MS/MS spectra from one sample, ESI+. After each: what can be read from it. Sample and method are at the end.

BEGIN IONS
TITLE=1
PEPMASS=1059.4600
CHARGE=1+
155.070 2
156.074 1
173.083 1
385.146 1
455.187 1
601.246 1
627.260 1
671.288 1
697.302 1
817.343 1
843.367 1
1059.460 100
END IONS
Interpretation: Ion formula probably C48H76NaO24+. This ion alone may not settle the call. Retention 5.9 min.
Peak assignments: 601.246 = C26H42NaO14+; 627.260 = C28H44NaO14+; 671.288 = C30H48NaO15+; 697.302 = C32H50NaO15+; 1059.460 = C48H76NaO24+ precursor

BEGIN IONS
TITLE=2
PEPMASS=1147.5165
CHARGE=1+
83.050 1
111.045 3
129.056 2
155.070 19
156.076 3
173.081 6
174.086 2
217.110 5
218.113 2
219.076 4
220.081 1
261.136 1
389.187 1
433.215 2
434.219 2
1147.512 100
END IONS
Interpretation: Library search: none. No formula scored well. Low-mass fragments fit 111.045 C6H7O2+, 83.050 C5H7O+. Retention 5.9 min.

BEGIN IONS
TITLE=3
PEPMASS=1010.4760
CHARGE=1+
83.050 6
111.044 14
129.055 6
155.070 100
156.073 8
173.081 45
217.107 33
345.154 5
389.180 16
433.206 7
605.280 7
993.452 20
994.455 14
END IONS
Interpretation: Ion formula probably C46H76NO23+. Retention 5.9 min.
Peak assignments: 83.050 = C5H7O+; 111.044 = C6H7O2+; 129.055 = C6H9O3+; 173.081 = C8H13O4+; 217.107 = C10H17O5+; 345.154 = C16H25O8+; 389.180 = C18H29O9+; 433.206 = C20H33O10+; 605.280 = C28H45O14+; 993.452 = C46H73O23+ (NH3 lost); 994.455 = C45H72NO23+ (CH4 lost)

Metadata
Sample origin: Homo sapiens
Instrument: Q Exactive
Study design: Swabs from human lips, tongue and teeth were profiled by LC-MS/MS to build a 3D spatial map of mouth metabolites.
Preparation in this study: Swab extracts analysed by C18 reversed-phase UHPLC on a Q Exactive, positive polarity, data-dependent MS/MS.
Material: mouth swab
Method: C18 RP-UHPLC, Q Exactive, positive mode
Data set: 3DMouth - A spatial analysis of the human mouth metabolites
Keywords: Human, Swab, Mouth, Teeth
Repository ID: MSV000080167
